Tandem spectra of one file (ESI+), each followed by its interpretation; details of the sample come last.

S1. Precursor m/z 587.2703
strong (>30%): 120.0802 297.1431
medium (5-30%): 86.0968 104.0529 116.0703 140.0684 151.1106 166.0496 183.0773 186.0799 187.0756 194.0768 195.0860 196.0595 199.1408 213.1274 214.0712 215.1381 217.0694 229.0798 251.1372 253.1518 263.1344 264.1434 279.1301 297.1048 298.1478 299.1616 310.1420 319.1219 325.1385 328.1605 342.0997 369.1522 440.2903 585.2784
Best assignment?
Small ions: 120.0802 C8H10N+, 116.0703 C5H10NO2+, 86.0968 C5H12N+. RT = 4.2 min

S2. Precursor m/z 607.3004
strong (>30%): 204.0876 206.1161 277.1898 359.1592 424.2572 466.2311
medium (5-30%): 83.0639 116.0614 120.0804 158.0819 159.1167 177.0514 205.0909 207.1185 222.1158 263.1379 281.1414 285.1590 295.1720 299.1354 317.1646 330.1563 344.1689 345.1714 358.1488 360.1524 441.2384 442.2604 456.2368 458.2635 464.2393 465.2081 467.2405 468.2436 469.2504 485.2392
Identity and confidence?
Small ions: 159.1167 C12H15+, 158.0819 C7H12NO3+, 120.0804 C8H10N+. RT = 4.3 min

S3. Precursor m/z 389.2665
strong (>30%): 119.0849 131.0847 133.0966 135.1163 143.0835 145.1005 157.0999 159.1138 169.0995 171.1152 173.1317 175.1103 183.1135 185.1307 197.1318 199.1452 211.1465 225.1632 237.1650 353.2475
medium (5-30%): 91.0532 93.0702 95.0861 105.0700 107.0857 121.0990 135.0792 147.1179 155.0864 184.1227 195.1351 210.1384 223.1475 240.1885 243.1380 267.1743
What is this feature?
Ion formula C24H37O4+; adduct and structure open. RT = 4.5 min

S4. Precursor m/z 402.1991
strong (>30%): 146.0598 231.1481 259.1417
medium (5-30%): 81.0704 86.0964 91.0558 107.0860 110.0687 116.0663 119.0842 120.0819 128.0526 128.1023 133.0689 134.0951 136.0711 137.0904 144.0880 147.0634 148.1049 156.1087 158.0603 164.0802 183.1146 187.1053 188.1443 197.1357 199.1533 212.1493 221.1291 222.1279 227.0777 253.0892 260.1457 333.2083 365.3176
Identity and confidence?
Small ions: 107.0860 C8H11+, 86.0964 C5H12N+, 81.0704 C6H9+. RT = 4.8 min

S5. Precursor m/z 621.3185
strong (>30%): 230.0405
medium (5-30%): 231.0432 413.2648 [C24H38NaO4+] 414.2685 477.9846 540.0038 558.0135 621.3182 [C31H50NaO11+ precursor]
weak (<5%): 159.0978 208.0631 268.9822 269.9340 274.9301 289.9423 290.9192 291.9366 309.9486 331.9534 335.2068 337.2374 355.2626 393.8937 393.9707 413.9738 415.9705 438.2567 455.9832 475.9904 477.9045 541.0039 559.3018 619.2917
Which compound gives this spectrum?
Best ion formula, uncertain: C31H50NaO11+. (p = 0.57). RT = 6.1 min

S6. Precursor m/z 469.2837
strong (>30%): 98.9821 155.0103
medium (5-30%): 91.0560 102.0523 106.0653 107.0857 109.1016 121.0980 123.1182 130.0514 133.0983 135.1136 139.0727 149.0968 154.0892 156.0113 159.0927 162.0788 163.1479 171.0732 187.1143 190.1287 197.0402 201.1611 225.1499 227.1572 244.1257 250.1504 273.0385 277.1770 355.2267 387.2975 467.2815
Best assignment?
Small ions: 163.1479 C12H19+, 149.0968 C10H13O+, 109.1016 C8H13+, 107.0857 C8H11+, 106.0653 C7H8N+. RT = 6.8 min

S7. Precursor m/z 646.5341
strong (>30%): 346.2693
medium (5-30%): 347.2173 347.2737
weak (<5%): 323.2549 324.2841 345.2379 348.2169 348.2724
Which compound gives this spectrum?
Formula candidates: C35H72N3O7+ (score 0.33, explains 94%). RT = 7.4 min

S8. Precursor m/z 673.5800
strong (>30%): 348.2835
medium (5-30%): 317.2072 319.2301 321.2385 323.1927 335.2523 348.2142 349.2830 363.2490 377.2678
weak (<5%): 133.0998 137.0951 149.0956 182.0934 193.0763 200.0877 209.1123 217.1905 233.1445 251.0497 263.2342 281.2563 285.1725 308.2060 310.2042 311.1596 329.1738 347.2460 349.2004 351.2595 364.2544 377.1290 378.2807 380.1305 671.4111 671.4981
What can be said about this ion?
Best ion formula, uncertain: C40H78N2NaO4+. A better scan would help confirm this. RT = 7.9 min

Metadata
Organism: Mus musculus
Acquired on: maXis
Preparation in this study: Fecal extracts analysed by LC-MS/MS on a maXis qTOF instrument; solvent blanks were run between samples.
This injection: method: maXis qTOF, LC-MS/MS; time: before antibiotics; treatment: antibiotics (ampicillin, vancomycin, neomycin, metronidazole) and bile acid gavage; material: feces
Project: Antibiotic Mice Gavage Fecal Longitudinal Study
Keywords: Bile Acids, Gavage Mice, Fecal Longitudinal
